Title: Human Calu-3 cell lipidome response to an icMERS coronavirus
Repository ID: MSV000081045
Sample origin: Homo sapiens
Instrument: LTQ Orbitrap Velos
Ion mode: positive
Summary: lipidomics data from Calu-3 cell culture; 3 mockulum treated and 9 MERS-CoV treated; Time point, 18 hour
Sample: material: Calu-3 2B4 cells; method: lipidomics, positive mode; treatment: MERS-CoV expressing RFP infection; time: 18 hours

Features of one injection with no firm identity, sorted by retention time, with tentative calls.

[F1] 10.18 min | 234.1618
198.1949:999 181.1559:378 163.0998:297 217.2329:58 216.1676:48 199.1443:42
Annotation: Best ion formula, uncertain: C12H25ClNO+. A better scan would help confirm this. Some main peaks are unassigned, so the spectrum may be mixed.

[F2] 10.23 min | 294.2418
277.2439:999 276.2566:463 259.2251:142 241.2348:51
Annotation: Ion formula C18H32NO2+; adduct and structure open. A better scan would help confirm this. Some main peaks are unassigned, so the spectrum may be mixed.

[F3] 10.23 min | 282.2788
282.2790:999[precursor] 247.2420:320[C18H31+ (H2O + NH3 lost)] 265.2524:291[C18H33O+ (NH3 lost)] 97.1008:128[C7H13+] 135.1168:110[C10H15+] 149.1324:109[C11H17+] 114.0911:97[C6H12NO+] 111.1166:96[C8H15+] 95.0852:87[C7H11+] 121.1010:82[C9H13+] 128.1069:82[C7H14NO+] 109.1009:81[C8H13+] 163.1478:71 100.0753:54[C5H10NO+] 142.1226:54[C8H16NO+] 125.0959:51[C8H13O+] 265.2156:51 156.1383:50[C9H18NO+]
Annotation: Tentatively the lipid FA 18:1 amide (C18H35NO, [M+H]+). (p = 0.61)

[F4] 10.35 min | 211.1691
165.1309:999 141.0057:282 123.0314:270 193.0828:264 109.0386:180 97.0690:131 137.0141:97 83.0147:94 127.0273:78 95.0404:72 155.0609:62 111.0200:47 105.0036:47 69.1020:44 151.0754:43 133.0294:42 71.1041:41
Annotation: Best ion formula, uncertain: C13H23O2+. A better scan would help confirm this. Some main peaks are unassigned, so the spectrum may be mixed.

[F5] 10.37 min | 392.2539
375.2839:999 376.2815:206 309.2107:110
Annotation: Ion formula C21H34N3O4+; adduct and structure open. A better scan would help confirm this. Some main peaks are unassigned, so the spectrum may be mixed.

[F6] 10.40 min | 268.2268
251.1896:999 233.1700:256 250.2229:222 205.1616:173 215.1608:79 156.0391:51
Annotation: Ion formula C16H30NO2+; adduct and structure open. A better scan would help confirm this.

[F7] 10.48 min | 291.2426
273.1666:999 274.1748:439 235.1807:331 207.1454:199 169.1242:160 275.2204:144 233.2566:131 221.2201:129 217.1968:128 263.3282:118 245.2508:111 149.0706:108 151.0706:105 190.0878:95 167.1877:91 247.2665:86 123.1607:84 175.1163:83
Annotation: Best ion formula, uncertain: C18H31N2O+. A better scan would help confirm this.

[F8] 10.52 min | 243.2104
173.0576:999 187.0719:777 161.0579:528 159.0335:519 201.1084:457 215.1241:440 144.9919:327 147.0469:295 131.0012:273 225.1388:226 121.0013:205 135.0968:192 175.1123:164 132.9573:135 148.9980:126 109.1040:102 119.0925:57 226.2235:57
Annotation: Ion formula C18H27+; adduct and structure open. A better scan would help confirm this. Some main peaks are unassigned, so the spectrum may be mixed.

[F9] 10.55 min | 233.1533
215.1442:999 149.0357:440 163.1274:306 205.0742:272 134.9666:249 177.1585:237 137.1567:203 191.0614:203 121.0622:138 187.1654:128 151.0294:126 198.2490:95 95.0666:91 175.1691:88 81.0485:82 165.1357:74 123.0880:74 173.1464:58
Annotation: Best ion formula, uncertain: C15H21O2+. Some main peaks are unassigned, so the spectrum may be mixed.

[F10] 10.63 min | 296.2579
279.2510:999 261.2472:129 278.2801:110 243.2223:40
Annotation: Ion formula C18H34NO2+; adduct and structure open. A better scan would help confirm this. Some main peaks are unassigned, so the spectrum may be mixed.

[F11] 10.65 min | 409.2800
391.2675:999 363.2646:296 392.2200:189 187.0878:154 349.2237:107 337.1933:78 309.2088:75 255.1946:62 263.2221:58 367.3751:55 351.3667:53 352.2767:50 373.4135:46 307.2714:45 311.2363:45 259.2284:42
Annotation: Formula candidates: C20H41O8+ (score 0.34, explains 24%). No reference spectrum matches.

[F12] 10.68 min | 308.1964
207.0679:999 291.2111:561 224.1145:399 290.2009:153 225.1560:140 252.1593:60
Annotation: Ion formula C16H26N3O3+; adduct and structure open. A better scan would help confirm this. Some main peaks are unassigned, so the spectrum may be mixed.

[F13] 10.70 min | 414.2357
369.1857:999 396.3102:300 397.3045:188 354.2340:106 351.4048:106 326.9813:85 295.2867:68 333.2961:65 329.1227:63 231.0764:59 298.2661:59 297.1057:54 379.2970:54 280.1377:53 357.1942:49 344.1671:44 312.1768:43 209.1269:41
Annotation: Ion formula C21H33N3NaO4+; adduct and structure open. This ion alone may not settle the call.

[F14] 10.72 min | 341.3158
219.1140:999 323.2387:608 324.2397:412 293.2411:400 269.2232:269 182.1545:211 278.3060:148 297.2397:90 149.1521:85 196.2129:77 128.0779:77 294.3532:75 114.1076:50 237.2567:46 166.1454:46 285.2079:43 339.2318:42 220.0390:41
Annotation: Best ion formula, uncertain: C20H41N2O2+. A better scan would help confirm this. Some main peaks are unassigned, so the spectrum may be mixed.

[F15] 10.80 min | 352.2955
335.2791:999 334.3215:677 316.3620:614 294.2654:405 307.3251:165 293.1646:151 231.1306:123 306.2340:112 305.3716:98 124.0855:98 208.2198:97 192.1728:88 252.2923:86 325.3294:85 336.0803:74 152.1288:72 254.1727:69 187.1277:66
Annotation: Best ion formula, uncertain: C20H38N3O2+. A better scan would help confirm this. Some main peaks are unassigned, so the spectrum may be mixed.

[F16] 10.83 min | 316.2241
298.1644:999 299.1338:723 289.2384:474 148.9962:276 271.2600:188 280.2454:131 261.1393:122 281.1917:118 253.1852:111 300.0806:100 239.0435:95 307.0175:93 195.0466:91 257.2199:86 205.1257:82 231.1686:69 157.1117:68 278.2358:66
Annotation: Ion formula C18H31NNaO2+; adduct and structure open. This ion alone may not settle the call.

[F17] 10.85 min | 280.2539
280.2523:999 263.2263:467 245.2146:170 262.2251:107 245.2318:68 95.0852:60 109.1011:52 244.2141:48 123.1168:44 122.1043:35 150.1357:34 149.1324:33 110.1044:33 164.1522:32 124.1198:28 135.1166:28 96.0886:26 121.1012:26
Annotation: No formula scored well. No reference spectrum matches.

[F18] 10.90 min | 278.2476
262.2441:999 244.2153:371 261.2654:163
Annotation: Ion formula C18H32NO+; adduct and structure open. A better scan would help confirm this. Some main peaks are unassigned, so the spectrum may be mixed.

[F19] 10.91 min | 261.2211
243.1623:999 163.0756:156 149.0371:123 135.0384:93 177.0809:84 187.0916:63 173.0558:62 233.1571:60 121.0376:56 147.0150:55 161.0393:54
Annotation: Best ion formula, uncertain: C18H29O+. A better scan would help confirm this. Some main peaks are unassigned, so the spectrum may be mixed.

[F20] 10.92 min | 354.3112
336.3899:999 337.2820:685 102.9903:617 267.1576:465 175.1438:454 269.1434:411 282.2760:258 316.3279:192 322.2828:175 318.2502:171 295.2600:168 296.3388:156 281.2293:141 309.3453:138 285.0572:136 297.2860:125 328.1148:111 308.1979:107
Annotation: Reads as siloxane background ion. A better scan would help confirm this. (p = 0.93)

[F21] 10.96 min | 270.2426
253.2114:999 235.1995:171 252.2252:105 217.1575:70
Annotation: Ion formula C16H32NO2+; adduct and structure open. A better scan would help confirm this. Some main peaks are unassigned, so the spectrum may be mixed.

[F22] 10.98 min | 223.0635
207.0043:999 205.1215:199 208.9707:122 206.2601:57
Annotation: Reads as siloxane background ion. A better scan would help confirm this. (p = 0.93)

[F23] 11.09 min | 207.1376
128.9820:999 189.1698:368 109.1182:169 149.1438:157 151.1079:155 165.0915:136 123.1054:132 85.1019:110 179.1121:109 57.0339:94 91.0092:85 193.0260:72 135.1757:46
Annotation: Ion formula C13H19O2+; adduct and structure open. A better scan would help confirm this. Some main peaks are unassigned, so the spectrum may be mixed.

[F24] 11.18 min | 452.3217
163.1328:999[C8H19O3+ (*OCCOCCOCCCC)] 145.1223:648[C8H17O2+ (*CCOCCOCCCC)] 155.0703:619[C8H11O3+] 317.1955:504 217.1071:339[C10H17O5+] 255.1591:285 157.0860:177[C8H13O3+] 261.1331:122 173.0808:111[C8H13O4+] 107.0700:95[C4H11O3+] 111.0442:81[C6H7O2+] 273.1703:50
Annotation: [M+NH4]+ of C22H42O8, probably Bis[2-(2-butoxyethoxy)ethyl] hexandioate, CCCCOCCOCCOC(=O)CCCCC(=O)OCCOCCOCCCC. (p = 0.72).
Candidates for C22H42O8 [M+NH4]+, with the chance of each: Bis[2-(2-butoxyethoxy)ethyl] hexandioate, CCCCOCCOCCOC(=O)CCCCC(=O)OCCOCCOCCCC 0.72; bis[2-[2-(2-methylpropoxy)ethoxy]ethyl] hexanedioate, CC(C)COCCOCCOC(=O)CCCCC(=O)OCCOCCOCC(C)C 0.07; bis[2-(2-butoxyethoxy)ethyl] 3-methylpentanedioate, CCCCOCCOCCOC(=O)CC(C)CC(=O)OCCOCCOCCCC 0.03; something else 0.18

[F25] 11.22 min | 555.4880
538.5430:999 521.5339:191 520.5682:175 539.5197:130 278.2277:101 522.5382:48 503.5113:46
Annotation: Best ion formula, uncertain: C36H63N2O2+. A better scan would help confirm this. Some main peaks are unassigned, so the spectrum may be mixed.
